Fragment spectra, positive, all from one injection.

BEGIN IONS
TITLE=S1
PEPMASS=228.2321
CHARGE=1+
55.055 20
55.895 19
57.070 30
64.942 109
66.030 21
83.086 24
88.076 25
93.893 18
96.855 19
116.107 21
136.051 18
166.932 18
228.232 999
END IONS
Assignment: Fragments with one fitting formula: 116.107 C6H14NO+, 88.076 C4H10NO+, 83.086 C6H11+, 57.070 C4H9+, 55.055 C4H7+. It comes off at 0.1 min.

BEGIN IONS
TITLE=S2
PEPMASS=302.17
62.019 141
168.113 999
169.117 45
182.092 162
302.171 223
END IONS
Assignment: Fragments with one fitting formula: 168.113 C8H14N3O+. It comes off at 0.9 min.

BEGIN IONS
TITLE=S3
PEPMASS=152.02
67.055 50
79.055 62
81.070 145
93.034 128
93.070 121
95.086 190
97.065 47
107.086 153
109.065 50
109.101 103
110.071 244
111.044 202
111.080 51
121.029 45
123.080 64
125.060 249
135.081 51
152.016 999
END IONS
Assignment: Unknown. It comes off at 0.1 min.

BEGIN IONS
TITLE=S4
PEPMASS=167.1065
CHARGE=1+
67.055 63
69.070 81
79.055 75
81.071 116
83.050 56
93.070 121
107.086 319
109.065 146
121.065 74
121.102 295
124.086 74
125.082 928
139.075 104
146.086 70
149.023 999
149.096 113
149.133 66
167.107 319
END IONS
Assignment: Fragments with one fitting formula: 149.096 C10H13O+, 124.086 C6H10N3+, 121.102 C9H13+, 121.065 C8H9O+, 109.065 C7H9O+, 107.086 C8H11+, 93.070 C7H9+, 83.050 C5H7O+, 81.071 C6H9+, 79.055 C6H7+, 69.070 C5H9+, 67.055 C5H7+. It comes off at 0.7 min.

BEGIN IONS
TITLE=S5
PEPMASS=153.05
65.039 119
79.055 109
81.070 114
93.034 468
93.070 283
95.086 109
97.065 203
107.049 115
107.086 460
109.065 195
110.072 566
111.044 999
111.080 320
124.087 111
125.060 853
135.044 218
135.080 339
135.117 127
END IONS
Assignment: Fragments with one fitting formula: 93.070 C7H9+, 79.055 C6H7+, 65.039 C5H5+. It comes off at 0.3 min.

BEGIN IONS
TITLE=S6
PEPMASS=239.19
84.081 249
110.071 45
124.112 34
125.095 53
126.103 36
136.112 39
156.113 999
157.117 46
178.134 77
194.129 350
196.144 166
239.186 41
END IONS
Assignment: No annotation. It comes off at 0.9 min.

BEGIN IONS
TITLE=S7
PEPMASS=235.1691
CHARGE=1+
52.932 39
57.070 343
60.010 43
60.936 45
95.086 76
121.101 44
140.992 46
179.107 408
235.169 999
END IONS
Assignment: Fragments with one fitting formula: 121.101 C9H13+, 95.086 C7H11+, 57.070 C4H9+. It comes off at 0.2 min.

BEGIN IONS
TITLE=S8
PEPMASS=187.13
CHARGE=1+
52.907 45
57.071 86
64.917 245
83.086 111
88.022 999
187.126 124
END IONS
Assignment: Unassigned. It comes off at 0.0 min.

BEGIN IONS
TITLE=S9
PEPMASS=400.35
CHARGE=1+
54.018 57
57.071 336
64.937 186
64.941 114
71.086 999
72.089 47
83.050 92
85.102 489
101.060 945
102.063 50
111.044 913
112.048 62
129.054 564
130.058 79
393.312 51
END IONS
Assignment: Tentatively 6-O-(2-ethylhexyl) 1-O-(8-methylnonyl) hexanedioate, CCCCC(CC)COC(=O)CCCCC(=O)OCCCCCCCC(C)C or a related isomer (C24H46O4, [M+H]+). The selected precursor is its M+1 isotope peak. It comes off at 0.0 min.

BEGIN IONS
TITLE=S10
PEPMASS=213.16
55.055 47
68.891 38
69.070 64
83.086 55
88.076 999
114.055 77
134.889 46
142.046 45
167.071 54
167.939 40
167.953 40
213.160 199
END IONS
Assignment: Fragments with one fitting formula: 114.055 C5H8NO2+, 88.076 C4H10NO+, 83.086 C6H11+, 69.070 C5H9+. It comes off at 0.2 min.

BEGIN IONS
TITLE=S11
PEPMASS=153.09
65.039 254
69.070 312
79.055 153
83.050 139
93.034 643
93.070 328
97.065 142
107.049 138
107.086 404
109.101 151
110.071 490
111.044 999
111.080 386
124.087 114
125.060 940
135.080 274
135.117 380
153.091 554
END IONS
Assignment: Fragments with one fitting formula: 125.060 C7H9O2+, 124.087 C6H10N3+, 111.044 C6H7O2+, 110.071 C5H8N3+, 109.101 C8H13+, 107.086 C8H11+, 107.049 C7H7O+, 97.065 C6H9O+, 93.070 C7H9+, 93.034 C6H5O+, 83.050 C5H7O+, 79.055 C6H7+, 69.070 C5H9+, 65.039 C5H5+. Commonly read as 110.071 (histidine immonium), though other structures fit. It comes off at 0.3 min.

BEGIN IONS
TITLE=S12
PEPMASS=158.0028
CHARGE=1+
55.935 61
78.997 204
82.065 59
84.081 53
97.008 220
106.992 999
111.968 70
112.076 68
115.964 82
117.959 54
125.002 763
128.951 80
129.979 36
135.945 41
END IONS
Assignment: Not annotated. It comes off at 0.8 min.

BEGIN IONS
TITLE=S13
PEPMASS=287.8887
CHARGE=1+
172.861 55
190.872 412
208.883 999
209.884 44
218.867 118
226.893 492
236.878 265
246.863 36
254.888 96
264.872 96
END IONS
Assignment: Reads as inorganic or metal-containing ion. It comes off at 0.8 min.

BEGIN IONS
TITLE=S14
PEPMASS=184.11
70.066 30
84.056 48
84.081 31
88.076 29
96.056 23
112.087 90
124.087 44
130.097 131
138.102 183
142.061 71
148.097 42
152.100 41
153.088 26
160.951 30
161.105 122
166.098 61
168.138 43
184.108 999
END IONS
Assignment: Fragments with one fitting formula: 166.098 C8H12N3O+, 142.061 C5H8N3O2+, 130.097 C5H12N3O+, 124.087 C6H10N3+, 112.087 C5H10N3+, 88.076 C4H10NO+, 84.081 C5H10N+, 70.066 C4H8N+. Commonly read as 84.081 (lysine or pipecolate immonium), 70.066 (proline immonium), though other structures fit. It comes off at 0.9 min.

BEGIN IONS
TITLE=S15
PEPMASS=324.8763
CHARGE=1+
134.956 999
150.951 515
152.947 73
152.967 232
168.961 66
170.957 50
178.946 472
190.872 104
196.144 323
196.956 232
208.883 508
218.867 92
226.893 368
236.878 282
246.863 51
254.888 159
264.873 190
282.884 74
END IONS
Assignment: Reads as inorganic or metal-containing ion. It comes off at 0.8 min.

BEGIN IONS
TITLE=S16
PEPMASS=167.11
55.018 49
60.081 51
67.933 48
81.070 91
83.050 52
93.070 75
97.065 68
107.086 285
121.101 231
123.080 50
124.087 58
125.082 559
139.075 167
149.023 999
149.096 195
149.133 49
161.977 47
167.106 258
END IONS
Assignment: No confident match or formula. It comes off at 0.2 min.

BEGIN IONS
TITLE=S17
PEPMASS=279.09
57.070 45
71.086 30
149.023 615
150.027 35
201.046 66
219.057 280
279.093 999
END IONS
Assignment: Fragments with one fitting formula: 57.070 C4H9+. It comes off at 0.0 min.

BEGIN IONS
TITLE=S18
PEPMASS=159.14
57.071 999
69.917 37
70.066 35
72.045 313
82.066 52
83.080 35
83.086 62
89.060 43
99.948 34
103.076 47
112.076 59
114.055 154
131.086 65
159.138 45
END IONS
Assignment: Fragments with one fitting formula: 83.086 C6H11+, 57.071 C4H9+. It comes off at 0.1 min.

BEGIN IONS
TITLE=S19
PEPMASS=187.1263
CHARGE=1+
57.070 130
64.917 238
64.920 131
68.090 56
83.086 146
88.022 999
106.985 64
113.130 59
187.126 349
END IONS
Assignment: Fragments with one fitting formula: 83.086 C6H11+, 57.070 C4H9+. It comes off at 0.2 min.

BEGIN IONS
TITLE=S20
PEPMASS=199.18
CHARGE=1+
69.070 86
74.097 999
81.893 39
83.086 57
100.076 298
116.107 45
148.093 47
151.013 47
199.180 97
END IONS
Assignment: Fragments with one fitting formula: 100.076 C5H10NO+, 83.086 C6H11+, 74.097 C4H12N+, 69.070 C5H9+. It comes off at 0.4 min.

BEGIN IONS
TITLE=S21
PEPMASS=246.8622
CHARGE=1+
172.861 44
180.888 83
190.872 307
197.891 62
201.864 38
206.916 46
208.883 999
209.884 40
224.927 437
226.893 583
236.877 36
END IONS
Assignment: Reads as inorganic or metal-containing ion. It comes off at 0.8 min.

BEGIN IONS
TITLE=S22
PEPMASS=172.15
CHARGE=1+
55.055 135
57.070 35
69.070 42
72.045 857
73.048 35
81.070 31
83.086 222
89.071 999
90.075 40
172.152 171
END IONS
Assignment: Unknown. It comes off at 0.6 min.

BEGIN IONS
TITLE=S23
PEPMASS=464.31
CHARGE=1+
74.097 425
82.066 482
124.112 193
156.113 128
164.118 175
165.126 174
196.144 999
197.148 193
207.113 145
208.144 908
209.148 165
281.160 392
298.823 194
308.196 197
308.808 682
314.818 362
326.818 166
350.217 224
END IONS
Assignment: Fragments with one fitting formula: 164.118 C9H14N3+, 156.113 C7H14N3O+, 124.112 C8H14N+, 82.066 C5H8N+, 74.097 C4H12N+. It comes off at 0.8 min.

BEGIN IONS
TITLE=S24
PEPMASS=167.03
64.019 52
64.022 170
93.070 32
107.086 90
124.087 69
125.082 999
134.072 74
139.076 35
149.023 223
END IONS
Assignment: Fragments with one fitting formula: 64.019 C4H2N+. It comes off at 0.8 min.

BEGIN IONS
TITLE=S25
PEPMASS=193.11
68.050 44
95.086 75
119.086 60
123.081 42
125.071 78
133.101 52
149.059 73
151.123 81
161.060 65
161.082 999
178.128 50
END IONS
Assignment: Fragments with one fitting formula: 133.101 C10H13+, 119.086 C9H11+. It comes off at 0.2 min.

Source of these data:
Organism or sample type: Euphorbiaceae
Instrument: Q-Exactive Plus
Preparation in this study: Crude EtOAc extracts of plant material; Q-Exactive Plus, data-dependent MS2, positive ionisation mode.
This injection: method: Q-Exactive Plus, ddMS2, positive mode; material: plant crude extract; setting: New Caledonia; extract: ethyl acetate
Dataset: New Caledonian Euphorbiaceae part1
